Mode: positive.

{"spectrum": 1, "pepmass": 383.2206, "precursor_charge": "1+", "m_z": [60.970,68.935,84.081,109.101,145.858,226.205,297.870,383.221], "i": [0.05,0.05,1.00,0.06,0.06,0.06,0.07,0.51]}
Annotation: Low-mass fragments fit 109.101 C8H13+, 84.081 C5H10N+. Possible markers: 84.081 (lysine or pipecolate immonium). It comes off at 341 s.

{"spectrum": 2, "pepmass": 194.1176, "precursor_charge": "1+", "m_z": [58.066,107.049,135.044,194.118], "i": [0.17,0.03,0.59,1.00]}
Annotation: Neutral losses: C3H9N to 135.044. Tentatively (4-carboxyphenyl)methyl-trimethylazanium, C[N+](C)(C)Cc1ccc(C(=O)O)cc1 (C11H16NO2, [M]+). (p = 0.58). It comes off at 342 s.
Possible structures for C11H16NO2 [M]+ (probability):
  (4-carboxyphenyl)methyl-trimethylazanium, C[N+](C)(C)Cc1ccc(C(=O)O)cc1 (0.58)
  (3-carboxyphenyl)methyl-trimethylazanium, C[N+](C)(C)Cc1cccc(C(=O)O)c1 (0.06)
  something else (0.36)

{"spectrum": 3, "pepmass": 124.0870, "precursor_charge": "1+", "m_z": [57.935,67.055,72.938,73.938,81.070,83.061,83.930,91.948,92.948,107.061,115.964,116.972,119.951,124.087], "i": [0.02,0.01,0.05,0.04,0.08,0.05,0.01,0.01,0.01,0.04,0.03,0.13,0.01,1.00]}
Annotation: Neutral losses: NH3 to 107.061. Ion formula C6H10N3+; adduct and structure open. It comes off at 343 s.

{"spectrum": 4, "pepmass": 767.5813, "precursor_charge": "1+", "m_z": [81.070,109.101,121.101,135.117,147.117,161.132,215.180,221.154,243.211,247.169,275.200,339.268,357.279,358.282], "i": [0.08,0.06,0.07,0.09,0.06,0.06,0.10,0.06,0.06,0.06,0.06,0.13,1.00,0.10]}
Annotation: Fragment formulas: 357.279 C24H37O2+, 339.268 C24H35O+, 215.180 C16H23+, 135.117 C10H15+. [M+H]+ of C48H78O7; a weak lead is CC(CCC(=O)OC1CCC2(C)C(CCC3C2CC(O)C2(C)C(C(C)CCC(=O)O)CCC32)C1)C1CCC2C3CCC4CC(O)CCC4(C)C3CC(O)C12C or something close to it. (p = 0.51). It comes off at 345 s.

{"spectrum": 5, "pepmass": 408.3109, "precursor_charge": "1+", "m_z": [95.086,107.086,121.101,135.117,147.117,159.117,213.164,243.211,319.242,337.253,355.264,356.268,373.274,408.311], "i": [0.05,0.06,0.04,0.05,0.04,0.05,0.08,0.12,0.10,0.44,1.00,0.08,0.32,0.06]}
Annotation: Neutral losses: H2O + NH3 to 373.274. Main product ions: 373.274 C24H37O3+, 355.264 C24H35O2+, 337.253 C24H33O+, 319.242 C24H31+, 243.211 C18H27+, 213.164 C16H21+. [M+NH4]+ of C24H38O4; a weak lead is 7alpha-hydroxy-3-oxo-5beta-cholan-24-oate, CC(CCC(=O)O)C1CCC2C3C(O)CC4CC(=O)CCC4(C)C3CCC12C or something close to it. (p = 0.68). It comes off at 348 s.
Possible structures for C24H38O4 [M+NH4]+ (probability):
  Apocholic acid, CC(CCC(=O)O)C1CCC2=C3CCC4CC(O)CCC4(C)C3CC(O)C21C (0.30)
  7alpha-hydroxy-3-oxo-5beta-cholan-24-oate, CC(CCC(=O)O)C1CCC2C3C(O)CC4CC(=O)CCC4(C)C3CCC12C (0.12)
  something else (0.58)

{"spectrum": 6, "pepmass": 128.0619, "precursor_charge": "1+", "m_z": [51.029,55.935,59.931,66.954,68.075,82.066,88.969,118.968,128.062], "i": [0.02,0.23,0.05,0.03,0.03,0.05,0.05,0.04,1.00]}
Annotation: Reads as inorganic or metal-containing ion. (p = 0.80). It comes off at 348 s.

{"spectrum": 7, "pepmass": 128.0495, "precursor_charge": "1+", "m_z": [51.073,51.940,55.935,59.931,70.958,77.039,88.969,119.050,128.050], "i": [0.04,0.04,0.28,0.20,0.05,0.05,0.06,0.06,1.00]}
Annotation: Ion formula probably C9H6N+. This ion alone may not settle the call. It comes off at 354 s.

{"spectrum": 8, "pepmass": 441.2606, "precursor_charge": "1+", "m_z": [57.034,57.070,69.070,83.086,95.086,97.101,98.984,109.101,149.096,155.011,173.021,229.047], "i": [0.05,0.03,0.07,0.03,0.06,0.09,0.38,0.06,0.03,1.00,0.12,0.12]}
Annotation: A weak lead: LPG O-14:1, C20H41O8P, [M+H]+. (p = 0.63). It comes off at 354 s.

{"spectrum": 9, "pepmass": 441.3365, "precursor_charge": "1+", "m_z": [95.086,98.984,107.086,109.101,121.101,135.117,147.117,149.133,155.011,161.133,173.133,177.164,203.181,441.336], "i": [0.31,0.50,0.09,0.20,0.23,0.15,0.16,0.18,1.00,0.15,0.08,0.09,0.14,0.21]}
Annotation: Ion formula C29H45O3+; adduct and structure open. This scan alone may not settle the call. (p = 0.97). It comes off at 356 s.
Possible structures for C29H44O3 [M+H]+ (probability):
  Akebonic Acid, C=C1CCC2(C(=O)O)CCC3(C)C(=CCC4C5(C)CCC(O)C(C)(C)C5CCC43C)C2C1 (0.11)
  something else (0.89)

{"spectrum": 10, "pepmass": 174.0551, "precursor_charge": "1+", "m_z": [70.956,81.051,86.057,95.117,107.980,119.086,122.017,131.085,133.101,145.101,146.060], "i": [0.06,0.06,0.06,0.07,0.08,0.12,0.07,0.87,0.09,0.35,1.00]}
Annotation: Neutral losses: CO to 146.060. C10H8NO2+; most likely C10H7NO2 as [M+H]+. No structure assigned. It comes off at 356 s.

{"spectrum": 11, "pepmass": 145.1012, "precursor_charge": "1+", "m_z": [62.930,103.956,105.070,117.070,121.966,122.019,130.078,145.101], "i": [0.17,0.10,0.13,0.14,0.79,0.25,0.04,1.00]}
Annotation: Neutral losses: C2H4 to 117.070. Ion formula C11H13+; adduct and structure open. This scan alone may not settle the call. Some main peaks are unassigned, so the spectrum may be mixed. It comes off at 358 s.

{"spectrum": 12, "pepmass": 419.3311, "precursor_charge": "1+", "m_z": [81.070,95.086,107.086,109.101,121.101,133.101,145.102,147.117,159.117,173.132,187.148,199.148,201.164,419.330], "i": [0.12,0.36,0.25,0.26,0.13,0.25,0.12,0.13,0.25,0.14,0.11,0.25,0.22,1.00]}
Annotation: Assigned ions: 199.148 C15H19+, 159.117 C12H15+, 133.101 C10H13+, 109.101 C8H13+, 107.086 C8H11+, 95.086 C7H11+. Ion formula probably C30H43O+. (p = 0.76). It comes off at 360 s.

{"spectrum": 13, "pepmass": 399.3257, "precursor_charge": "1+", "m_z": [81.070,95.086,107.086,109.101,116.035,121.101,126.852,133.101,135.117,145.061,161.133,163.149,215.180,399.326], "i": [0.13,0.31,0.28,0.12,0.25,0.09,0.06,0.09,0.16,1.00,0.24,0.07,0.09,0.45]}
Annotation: Ion formula C27H43O2+; adduct and structure open. This scan alone may not settle the call. It comes off at 360 s.

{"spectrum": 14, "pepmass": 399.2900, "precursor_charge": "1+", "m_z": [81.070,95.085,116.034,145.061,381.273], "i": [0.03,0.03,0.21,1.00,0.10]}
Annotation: Low-mass fragments fit 145.061 C5H9N2O3+, 116.034 C4H6NO3+. It comes off at 362 s.

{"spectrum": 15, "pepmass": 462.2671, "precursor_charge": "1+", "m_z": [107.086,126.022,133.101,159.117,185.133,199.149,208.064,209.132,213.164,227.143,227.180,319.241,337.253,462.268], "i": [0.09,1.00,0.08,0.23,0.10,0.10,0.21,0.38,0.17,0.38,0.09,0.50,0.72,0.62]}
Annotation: Fragment formulas: 337.253 C24H33O+, 319.241 C24H31+, 227.143 C16H19O+, 209.132 C16H17+, 159.117 C12H15+, 126.022 C2H8NO3S+. Ion formula probably C26H40NO4S+. (p = 0.64). It comes off at 363 s.

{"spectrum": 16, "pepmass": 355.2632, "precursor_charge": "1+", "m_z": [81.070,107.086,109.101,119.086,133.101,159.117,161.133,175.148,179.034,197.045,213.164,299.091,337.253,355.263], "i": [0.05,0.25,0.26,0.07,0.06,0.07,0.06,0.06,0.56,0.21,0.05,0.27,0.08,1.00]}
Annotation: Neutral losses: H2O to 337.253. Ion formula C24H35O2+; adduct and structure open. This scan alone may not settle the call. It comes off at 366 s.

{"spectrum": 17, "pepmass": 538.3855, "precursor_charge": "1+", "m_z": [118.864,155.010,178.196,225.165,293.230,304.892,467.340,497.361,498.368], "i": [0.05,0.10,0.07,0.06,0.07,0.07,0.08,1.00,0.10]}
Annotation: Ion formula C27H57NO7P+; adduct and structure open. Likely class: Glycerophospholipids. This scan alone may not settle the call. (p = 0.92). It comes off at 370 s.

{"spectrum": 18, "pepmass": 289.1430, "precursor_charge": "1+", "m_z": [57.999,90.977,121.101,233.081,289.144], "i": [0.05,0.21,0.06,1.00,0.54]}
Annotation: Neutral losses: C4H8 to 233.081. Ion formula C17H21O4+; adduct and structure open. This scan alone may not settle the call. (p = 0.93). It comes off at 371 s.
Possible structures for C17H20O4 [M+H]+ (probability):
  2,6-dimethoxy-5-methyl-3-(3-methylbut-2-enyl)chromen-4-one, COc1ccc2oc(OC)c(CC=C(C)C)c(=O)c2c1C (0.08)
  CCCc1cc(=O)oc2cc(O)c3c(c12)OC(C)(C)CC3 (0.05)
  CCc1cc(=O)oc2c3c(cc(OC)c12)OC(C)(C)CC3 (0.05)
  something else (0.82)

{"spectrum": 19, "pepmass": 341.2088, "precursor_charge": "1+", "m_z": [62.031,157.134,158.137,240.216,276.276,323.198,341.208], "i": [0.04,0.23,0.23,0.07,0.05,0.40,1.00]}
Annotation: Neutral losses: H2O to 323.198. Ion formula probably C20H30NaO3+. This scan alone may not settle the call. It comes off at 371 s.

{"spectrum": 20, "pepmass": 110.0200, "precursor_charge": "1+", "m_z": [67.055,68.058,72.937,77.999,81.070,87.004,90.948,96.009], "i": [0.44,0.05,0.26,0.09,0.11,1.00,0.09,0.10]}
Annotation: Not annotated. It comes off at 373 s.

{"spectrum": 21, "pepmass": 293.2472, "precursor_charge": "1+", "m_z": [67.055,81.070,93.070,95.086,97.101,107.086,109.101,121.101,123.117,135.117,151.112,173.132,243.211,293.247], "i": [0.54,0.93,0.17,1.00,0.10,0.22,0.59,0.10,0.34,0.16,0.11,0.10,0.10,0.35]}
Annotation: A weak lead: FA 18:3 methyl ester, C19H32O2, [M+H]+. (p = 0.83). It comes off at 374 s.

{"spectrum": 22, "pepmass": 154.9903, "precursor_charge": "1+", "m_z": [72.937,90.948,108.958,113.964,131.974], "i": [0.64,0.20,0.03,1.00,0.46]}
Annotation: Reads as inorganic or metal-containing ion. (p = 0.80). It comes off at 375 s.

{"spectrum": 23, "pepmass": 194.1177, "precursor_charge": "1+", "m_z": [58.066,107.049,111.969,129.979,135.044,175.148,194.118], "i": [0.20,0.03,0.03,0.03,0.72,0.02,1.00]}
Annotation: Neutral losses: C3H9N to 135.044. Tentatively (4-carboxyphenyl)methyl-trimethylazanium, C[N+](C)(C)Cc1ccc(C(=O)O)cc1 (C11H16NO2, [M]+). (p = 0.58). It comes off at 375 s.
Possible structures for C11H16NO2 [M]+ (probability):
  (4-carboxyphenyl)methyl-trimethylazanium, C[N+](C)(C)Cc1ccc(C(=O)O)cc1 (0.58)
  (3-carboxyphenyl)methyl-trimethylazanium, C[N+](C)(C)Cc1cccc(C(=O)O)c1 (0.06)
  something else (0.36)

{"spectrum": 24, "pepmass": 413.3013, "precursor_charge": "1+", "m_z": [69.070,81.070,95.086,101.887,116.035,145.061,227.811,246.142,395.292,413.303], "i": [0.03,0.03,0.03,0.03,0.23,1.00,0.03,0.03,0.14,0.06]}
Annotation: Neutral losses: H2O to 395.292. C22H41N2O5+; most likely C22H42N2O6 as [M+H-H2O]+. No structure assigned. Likely class: Carboxylic acids and derivatives. This scan alone may not settle the call. (p = 0.71). It comes off at 376 s.

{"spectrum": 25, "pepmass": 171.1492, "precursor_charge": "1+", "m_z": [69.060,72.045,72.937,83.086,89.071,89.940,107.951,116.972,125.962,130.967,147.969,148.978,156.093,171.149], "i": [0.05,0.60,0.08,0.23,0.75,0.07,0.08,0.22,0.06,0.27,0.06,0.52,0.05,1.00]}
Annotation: [M+H]+ of C9H18N2O; a weak lead is 3-Cyclohexyl-1,1-dimethylurea, CN(C)C(=O)NC1CCCCC1 or something close to it. (p = 0.63). It comes off at 376 s.
Possible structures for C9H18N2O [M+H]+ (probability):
  3-Cyclohexyl-1,1-dimethylurea, CN(C)C(=O)NC1CCCCC1 (0.46)
  something else (0.54)

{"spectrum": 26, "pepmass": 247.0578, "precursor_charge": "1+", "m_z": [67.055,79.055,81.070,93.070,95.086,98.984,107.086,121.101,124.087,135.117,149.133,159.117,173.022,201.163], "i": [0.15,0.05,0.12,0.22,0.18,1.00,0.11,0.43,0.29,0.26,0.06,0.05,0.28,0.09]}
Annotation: C6H16O8P+; most likely C6H15O8P as [M+H]+. No structure assigned. (p = 0.82). It comes off at 381 s.
Possible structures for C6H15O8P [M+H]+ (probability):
  glycero-3-phospho-(1'-glycerol), O=P(O)(OCC(O)CO)OCC(O)CO (0.49)
  bis(1,3-dihydroxypropan-2-yl) hydrogen phosphate, O=P(O)(OC(CO)CO)OC(CO)CO (0.15)
  something else (0.36)

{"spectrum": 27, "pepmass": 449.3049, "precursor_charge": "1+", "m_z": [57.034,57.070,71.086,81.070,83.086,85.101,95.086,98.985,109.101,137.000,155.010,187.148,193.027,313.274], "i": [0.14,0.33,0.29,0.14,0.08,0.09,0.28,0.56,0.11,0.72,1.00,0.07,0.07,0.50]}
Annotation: Ion formula C30H41O3+; adduct and structure open. This scan alone may not settle the call. Some main peaks are unassigned, so the spectrum may be mixed. It comes off at 382 s.

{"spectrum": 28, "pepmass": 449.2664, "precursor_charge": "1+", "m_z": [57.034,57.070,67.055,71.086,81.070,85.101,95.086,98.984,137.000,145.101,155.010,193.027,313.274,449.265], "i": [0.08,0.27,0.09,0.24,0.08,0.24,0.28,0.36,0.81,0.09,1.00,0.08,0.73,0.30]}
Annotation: Low-mass fragments fit 95.086 C7H11+, 85.101 C6H13+, 71.086 C5H11+, 67.055 C5H7+, 57.070 C4H9+. Tentative formulas, best first: C22H42O7P+, score 0.37. It comes off at 383 s.

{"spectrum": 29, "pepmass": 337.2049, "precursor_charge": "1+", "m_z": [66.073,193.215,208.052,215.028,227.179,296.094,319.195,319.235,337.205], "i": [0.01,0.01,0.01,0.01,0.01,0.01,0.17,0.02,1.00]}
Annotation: Neutral losses: H2O to 319.195. Tentative formulas, best first: C19H30ClN2O+, score 0.12. It comes off at 387 s.

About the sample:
Source: Mus musculus
Mass spectrometer: Q Exactive
Latitude and longitude as deposited: 40.10 N, 107.25 W
Setting: normal light:dark cycle
Strain: C57BL/6N
Social defeat: SHC
Time: day 62
Material: feces
Treatment: vehicle (borate-buffered saline)
Method: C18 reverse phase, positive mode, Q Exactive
Project: ONR Primary - Stool
Tags: GNPS, stool, sleep, metabolomics
MassIVE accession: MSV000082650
